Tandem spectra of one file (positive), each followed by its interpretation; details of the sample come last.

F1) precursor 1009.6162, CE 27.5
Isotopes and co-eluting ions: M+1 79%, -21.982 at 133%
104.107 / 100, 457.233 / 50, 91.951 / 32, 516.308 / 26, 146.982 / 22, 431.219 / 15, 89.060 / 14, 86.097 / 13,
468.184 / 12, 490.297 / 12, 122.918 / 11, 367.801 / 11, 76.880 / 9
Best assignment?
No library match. No formula scored well. By mass alone: 104.107 C5H14NO+, 89.060 C4H9O2+, 86.097 C5H12N+. Eluted at 151 s.

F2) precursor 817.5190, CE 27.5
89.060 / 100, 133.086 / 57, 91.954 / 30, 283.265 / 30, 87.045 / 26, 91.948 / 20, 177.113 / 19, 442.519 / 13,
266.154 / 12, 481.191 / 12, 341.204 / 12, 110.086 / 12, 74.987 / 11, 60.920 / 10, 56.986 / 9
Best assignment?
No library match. No formula scored well. By mass alone: 89.060 C4H9O2+, 87.045 C4H7O2+. Eluted at 184 s.

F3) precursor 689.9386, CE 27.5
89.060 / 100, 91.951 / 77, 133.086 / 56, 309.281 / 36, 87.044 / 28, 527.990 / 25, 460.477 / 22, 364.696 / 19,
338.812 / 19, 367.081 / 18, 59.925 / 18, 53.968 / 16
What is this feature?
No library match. No formula scored well. By mass alone: 89.060 C4H9O2+, 87.044 C4H7O2+. The spectrum may be mixed. Eluted at 175 s.

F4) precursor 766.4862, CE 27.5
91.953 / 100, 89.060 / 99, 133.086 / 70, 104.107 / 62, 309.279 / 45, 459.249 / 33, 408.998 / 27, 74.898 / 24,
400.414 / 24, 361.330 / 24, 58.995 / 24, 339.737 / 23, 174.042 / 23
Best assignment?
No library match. No formula scored well. By mass alone: 104.107 C5H14NO+, 89.060 C4H9O2+. The spectrum may be mixed. Eluted at 183 s.

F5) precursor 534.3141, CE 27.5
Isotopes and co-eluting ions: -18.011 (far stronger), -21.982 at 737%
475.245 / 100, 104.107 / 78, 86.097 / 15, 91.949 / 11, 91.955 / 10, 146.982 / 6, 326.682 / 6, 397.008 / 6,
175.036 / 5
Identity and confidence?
A weak lead: LPC 16:0;O, C24H50NO8P, [M+Na]+. This scan alone may not settle the call. Eluted at 151 s.
Annotated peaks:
  475.245 = C21H41NaO8P+ (C3H9N lost)
  146.982 = C2H5NaO4P+
  104.107 = C5H14NO+
  86.097 = C5H12N+

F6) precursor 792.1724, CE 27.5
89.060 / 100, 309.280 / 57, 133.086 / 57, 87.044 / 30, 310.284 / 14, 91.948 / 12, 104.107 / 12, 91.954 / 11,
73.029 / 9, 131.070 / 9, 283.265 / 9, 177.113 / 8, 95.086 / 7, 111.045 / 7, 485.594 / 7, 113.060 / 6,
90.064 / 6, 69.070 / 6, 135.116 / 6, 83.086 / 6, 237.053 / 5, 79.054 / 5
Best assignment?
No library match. No formula scored well. By mass alone: 104.107 C5H14NO+, 95.086 C7H11+, 89.060 C4H9O2+, 87.044 C4H7O2+, 83.086 C6H11+, 79.054 C6H7+, 73.029 C3H5O2+, 69.070 C5H9+. The spectrum may be mixed. Eluted at 196 s.

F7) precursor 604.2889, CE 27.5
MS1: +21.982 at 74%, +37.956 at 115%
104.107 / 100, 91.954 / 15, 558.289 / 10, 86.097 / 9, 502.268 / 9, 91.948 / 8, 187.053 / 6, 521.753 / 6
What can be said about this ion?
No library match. No formula scored well. Losses from the precursor: CH2O2 to 558.289. By mass alone: 104.107 C5H14NO+, 86.097 C5H12N+. Eluted at 164 s.

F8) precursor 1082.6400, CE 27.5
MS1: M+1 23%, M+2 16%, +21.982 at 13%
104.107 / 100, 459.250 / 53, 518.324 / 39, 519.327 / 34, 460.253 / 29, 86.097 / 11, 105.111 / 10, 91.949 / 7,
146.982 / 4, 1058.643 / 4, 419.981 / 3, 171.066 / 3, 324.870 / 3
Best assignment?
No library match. No formula scored well. By mass alone: 104.107 C5H14NO+, 86.097 C5H12N+. Eluted at 186 s.

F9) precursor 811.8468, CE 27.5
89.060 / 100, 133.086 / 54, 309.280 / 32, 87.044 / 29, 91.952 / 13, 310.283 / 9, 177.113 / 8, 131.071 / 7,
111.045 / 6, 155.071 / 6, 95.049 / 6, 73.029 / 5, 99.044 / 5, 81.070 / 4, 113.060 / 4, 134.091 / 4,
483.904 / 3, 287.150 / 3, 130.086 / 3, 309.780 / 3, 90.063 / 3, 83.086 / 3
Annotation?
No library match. No formula scored well. By mass alone: 89.060 C4H9O2+, 87.044 C4H7O2+, 73.029 C3H5O2+. The spectrum may be mixed. Eluted at 171 s.

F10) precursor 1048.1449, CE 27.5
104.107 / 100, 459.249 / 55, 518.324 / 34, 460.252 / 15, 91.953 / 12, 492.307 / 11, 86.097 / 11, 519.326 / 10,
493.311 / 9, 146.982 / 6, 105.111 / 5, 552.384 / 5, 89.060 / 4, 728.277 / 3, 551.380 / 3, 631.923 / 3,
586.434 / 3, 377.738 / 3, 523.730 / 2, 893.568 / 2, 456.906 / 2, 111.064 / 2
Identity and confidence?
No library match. No formula scored well. By mass alone: 104.107 C5H14NO+, 86.097 C5H12N+. The spectrum may be mixed. Eluted at 190 s.

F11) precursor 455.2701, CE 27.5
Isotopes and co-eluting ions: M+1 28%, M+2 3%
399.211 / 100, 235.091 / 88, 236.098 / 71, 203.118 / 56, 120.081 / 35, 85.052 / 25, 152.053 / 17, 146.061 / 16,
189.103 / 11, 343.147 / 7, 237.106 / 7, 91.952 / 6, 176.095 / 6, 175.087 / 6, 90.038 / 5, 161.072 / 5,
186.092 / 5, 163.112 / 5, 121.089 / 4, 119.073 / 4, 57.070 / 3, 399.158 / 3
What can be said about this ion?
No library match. No formula scored well. Losses from the precursor: C4H8 to 399.211. By mass alone: 120.081 C8H10N+. Eluted at 170 s.

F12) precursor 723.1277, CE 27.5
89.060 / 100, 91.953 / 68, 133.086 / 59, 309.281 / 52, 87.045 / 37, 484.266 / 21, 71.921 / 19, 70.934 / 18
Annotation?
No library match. No formula scored well. By mass alone: 89.060 C4H9O2+, 87.045 C4H7O2+. The spectrum may be mixed. Eluted at 196 s.

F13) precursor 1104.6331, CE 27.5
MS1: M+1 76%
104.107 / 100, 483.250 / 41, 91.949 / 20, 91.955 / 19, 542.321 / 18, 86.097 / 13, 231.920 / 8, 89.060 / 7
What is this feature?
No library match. No formula scored well. By mass alone: 104.107 C5H14NO+, 89.060 C4H9O2+, 86.097 C5H12N+. Eluted at 159 s.

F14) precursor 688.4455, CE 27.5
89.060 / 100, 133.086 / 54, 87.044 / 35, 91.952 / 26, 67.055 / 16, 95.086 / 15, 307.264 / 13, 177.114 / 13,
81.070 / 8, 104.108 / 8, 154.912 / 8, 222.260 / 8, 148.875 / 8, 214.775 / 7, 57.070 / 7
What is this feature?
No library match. No formula scored well. By mass alone: 104.108 C5H14NO+, 95.086 C7H11+, 89.060 C4H9O2+, 87.044 C4H7O2+, 81.070 C6H9+, 67.055 C5H7+, 57.070 C4H9+. The spectrum may be mixed. Eluted at 175 s.

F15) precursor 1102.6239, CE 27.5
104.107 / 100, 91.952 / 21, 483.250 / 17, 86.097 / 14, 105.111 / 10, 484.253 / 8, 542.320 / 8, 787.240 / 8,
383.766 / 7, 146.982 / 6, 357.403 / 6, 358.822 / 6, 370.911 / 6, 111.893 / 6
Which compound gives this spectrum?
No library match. No formula scored well. By mass alone: 104.107 C5H14NO+, 86.097 C5H12N+. The spectrum may be mixed. Eluted at 158 s.

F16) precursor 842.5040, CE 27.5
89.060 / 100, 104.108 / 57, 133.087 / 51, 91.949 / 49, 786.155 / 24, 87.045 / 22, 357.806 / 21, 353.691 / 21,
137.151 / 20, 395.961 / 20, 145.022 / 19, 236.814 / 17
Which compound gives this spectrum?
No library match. No formula scored well. By mass alone: 104.108 C5H14NO+, 89.060 C4H9O2+, 87.045 C4H7O2+. The spectrum may be mixed. Eluted at 156 s.

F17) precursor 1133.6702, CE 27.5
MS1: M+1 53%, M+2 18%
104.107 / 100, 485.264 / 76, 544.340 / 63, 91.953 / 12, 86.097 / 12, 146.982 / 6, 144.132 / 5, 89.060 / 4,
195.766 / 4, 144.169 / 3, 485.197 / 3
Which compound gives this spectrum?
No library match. No formula scored well. By mass alone: 104.107 C5H14NO+, 86.097 C5H12N+. Eluted at 201 s.

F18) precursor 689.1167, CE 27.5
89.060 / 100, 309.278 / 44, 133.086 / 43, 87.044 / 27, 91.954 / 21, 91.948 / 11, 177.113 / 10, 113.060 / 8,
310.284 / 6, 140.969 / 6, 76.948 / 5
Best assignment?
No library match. No formula scored well. By mass alone: 89.060 C4H9O2+, 87.044 C4H7O2+. The spectrum may be mixed. Eluted at 192 s.

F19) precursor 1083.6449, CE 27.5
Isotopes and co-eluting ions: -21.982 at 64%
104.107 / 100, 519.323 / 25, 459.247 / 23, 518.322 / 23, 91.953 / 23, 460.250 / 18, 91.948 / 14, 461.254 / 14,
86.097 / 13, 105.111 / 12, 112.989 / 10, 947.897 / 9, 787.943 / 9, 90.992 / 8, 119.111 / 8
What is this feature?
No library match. No formula scored well. By mass alone: 104.107 C5H14NO+, 86.097 C5H12N+. Eluted at 192 s.

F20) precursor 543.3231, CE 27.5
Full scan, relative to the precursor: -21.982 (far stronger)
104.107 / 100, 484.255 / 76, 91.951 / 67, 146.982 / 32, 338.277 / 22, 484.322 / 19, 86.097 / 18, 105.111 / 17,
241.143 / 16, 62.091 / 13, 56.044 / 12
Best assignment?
Likely the lipid LPC 18:2 (C26H50NO7P, [M+Na]+). The selected precursor is its M+1 isotope peak. Eluted at 183 s.

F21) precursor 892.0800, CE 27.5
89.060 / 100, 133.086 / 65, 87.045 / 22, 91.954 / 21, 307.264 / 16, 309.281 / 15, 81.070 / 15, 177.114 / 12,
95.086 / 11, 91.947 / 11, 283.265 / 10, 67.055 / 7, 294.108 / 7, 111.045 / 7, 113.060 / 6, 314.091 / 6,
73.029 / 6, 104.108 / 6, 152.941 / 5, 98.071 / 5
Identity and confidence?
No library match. No formula scored well. By mass alone: 104.108 C5H14NO+, 95.086 C7H11+, 89.060 C4H9O2+, 87.045 C4H7O2+, 81.070 C6H9+, 73.029 C3H5O2+, 67.055 C5H7+. The spectrum may be mixed. Eluted at 176 s.

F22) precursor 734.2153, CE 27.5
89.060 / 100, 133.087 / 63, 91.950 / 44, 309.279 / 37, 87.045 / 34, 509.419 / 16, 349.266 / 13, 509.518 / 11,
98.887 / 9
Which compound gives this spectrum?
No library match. No formula scored well. By mass alone: 89.060 C4H9O2+, 87.045 C4H7O2+. Eluted at 164 s.

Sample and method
MS platform: Thermo Q Exactive Orbitrap
Sample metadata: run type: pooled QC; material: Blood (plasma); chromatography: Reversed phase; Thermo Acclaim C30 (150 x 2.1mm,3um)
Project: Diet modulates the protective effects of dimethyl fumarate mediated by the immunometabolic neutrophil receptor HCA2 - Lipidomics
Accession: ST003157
